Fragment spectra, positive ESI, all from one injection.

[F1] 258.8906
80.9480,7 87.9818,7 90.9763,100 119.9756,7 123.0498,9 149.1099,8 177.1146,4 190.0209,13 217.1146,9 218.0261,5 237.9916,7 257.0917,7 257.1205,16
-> Likely salt cluster ion: CH5O4Cl2Na3K+. A better scan would help confirm this. Confidence 0.90. RT = 13.6 min

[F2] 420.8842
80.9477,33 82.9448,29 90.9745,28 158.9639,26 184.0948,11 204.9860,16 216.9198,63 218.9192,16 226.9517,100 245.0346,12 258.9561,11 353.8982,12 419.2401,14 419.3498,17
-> Reads as inorganic or metal-containing ion. A better scan would help confirm this. Confidence 0.66. RT = 13.4 min

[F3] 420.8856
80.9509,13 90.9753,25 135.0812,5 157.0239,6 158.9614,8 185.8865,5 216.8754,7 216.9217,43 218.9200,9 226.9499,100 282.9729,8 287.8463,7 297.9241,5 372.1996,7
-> Reads as inorganic or metal-containing ion. A better scan would help confirm this. Confidence 0.63. RT = 13.7 min

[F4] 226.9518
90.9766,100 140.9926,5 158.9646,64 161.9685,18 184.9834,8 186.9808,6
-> Reads as inorganic or metal-containing ion. Confidence 0.80. RT = 13.7 min

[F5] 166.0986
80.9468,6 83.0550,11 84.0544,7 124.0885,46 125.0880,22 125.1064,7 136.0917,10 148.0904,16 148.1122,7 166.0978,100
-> Losses from the precursor: C2H2O to 124.0885. Ion formula probably C8H12N3O+. A better scan would help confirm this. RT = 13.6 min

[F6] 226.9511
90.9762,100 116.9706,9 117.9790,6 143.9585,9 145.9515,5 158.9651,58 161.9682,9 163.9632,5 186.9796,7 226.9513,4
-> Reads as inorganic or metal-containing ion. Confidence 0.80. RT = 13.7 min

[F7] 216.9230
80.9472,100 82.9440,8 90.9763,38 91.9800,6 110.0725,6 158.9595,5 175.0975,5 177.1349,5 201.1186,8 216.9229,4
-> Likely salt cluster ion: C2O2ClF3Na3+. Confidence 0.97. RT = 13.7 min

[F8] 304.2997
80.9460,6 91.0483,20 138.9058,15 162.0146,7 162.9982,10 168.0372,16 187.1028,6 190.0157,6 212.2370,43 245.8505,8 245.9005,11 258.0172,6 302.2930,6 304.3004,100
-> Composition C21H38N+; not identified further. RT = 13.4 min

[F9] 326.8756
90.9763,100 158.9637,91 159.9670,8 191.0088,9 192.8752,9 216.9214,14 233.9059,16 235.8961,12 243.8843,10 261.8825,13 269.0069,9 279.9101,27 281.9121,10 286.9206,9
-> Reads as inorganic or metal-containing ion. A better scan would help confirm this. Confidence 0.66. RT = 13.4 min

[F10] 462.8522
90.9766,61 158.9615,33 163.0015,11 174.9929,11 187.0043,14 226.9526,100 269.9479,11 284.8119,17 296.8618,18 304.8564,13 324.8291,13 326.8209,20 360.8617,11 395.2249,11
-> Reads as inorganic or metal-containing ion. A better scan would help confirm this. Confidence 0.58. RT = 13.3 min

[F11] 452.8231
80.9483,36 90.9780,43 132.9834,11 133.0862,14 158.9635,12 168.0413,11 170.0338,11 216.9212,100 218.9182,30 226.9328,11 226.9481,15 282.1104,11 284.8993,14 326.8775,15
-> Formula: undetermined. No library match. RT = 13.6 min

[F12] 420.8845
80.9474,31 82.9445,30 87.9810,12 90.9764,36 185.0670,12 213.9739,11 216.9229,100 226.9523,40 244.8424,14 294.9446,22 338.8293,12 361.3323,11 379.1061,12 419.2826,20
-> Reads as inorganic or metal-containing ion. A better scan would help confirm this. Confidence 0.69. RT = 13.3 min

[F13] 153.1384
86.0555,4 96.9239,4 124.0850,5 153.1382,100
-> Ion formula probably C9H17N2+. RT = 13.3 min

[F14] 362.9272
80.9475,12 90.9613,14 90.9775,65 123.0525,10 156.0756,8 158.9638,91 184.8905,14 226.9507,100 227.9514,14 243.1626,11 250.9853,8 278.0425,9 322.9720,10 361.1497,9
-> Reads as inorganic or metal-containing ion. Confidence 0.80. RT = 13.4 min

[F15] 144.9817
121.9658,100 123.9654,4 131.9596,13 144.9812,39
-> Reads as inorganic or metal-containing ion. Confidence 0.80. RT = 13.4 min

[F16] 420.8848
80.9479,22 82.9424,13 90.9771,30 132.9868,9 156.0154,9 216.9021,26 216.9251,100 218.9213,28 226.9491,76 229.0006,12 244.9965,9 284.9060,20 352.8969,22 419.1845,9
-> Reads as inorganic or metal-containing ion. A better scan would help confirm this. Confidence 0.76. RT = 13.6 min

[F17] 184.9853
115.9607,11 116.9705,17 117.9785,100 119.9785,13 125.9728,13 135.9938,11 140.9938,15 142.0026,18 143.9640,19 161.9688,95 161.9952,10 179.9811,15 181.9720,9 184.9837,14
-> Reads as inorganic or metal-containing ion. Confidence 0.80. RT = 13.3 min

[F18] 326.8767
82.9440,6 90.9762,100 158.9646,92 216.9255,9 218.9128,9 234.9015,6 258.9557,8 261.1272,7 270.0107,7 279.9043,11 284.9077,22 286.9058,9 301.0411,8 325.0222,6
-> Reads as inorganic or metal-containing ion. A better scan would help confirm this. Confidence 0.74. RT = 13.4 min

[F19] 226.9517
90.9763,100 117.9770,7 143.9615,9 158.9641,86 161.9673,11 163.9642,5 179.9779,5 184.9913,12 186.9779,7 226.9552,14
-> Reads as inorganic or metal-containing ion. Confidence 0.80. RT = 13.7 min

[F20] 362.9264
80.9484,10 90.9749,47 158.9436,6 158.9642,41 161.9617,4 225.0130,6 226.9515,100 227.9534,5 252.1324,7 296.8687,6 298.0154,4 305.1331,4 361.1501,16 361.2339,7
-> Reads as inorganic or metal-containing ion. Confidence 0.80. RT = 13.5 min

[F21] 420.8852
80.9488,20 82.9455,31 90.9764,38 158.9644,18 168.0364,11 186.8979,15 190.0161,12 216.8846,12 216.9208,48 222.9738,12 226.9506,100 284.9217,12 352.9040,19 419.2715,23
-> Reads as inorganic or metal-containing ion. A better scan would help confirm this. Confidence 0.57. RT = 13.3 min

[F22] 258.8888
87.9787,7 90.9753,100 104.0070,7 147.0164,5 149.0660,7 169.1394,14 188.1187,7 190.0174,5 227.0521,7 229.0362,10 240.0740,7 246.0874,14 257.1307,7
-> Likely salt cluster ion: CH5O4Cl2Na3K+. A better scan would help confirm this. Confidence 0.94. RT = 13.5 min

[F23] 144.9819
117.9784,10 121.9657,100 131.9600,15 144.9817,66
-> Reads as inorganic or metal-containing ion. Confidence 0.80. RT = 13.4 min

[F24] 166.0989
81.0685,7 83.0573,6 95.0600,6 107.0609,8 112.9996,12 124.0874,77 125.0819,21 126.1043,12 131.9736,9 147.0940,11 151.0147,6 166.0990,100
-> Losses from the precursor: C2H2O to 124.0874. Formula: undetermined. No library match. RT = 13.6 min

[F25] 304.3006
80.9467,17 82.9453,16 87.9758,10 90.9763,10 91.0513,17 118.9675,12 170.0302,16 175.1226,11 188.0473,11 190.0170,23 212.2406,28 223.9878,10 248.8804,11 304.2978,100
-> Composition C21H38N+; not identified further. A better scan would help confirm this. Some main peaks are unassigned, so the spectrum may be mixed. RT = 13.4 min

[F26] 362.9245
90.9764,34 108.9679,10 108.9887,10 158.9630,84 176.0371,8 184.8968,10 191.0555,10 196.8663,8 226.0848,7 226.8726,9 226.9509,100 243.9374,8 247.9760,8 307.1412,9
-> Reads as inorganic or metal-containing ion. Confidence 0.80. RT = 13.4 min

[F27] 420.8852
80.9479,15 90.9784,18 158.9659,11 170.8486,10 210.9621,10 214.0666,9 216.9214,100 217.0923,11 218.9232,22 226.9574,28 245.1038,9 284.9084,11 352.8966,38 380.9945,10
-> Reads as inorganic or metal-containing ion. A better scan would help confirm this. Confidence 0.74. RT = 13.6 min

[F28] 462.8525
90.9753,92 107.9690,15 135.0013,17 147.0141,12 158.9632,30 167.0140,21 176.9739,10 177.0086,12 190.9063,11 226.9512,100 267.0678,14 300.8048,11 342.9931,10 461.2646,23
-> Reads as inorganic or metal-containing ion. A better scan would help confirm this. Confidence 0.51. RT = 13.3 min

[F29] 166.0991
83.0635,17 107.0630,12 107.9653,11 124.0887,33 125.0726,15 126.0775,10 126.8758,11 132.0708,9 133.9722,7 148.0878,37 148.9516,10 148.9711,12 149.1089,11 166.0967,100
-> Losses from the precursor: H2O to 148.0878, C2H2O to 124.0887. Formula: undetermined. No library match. RT = 13.7 min

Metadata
Mass spectrometer: maXis
Run type: pooled QC
Dataset: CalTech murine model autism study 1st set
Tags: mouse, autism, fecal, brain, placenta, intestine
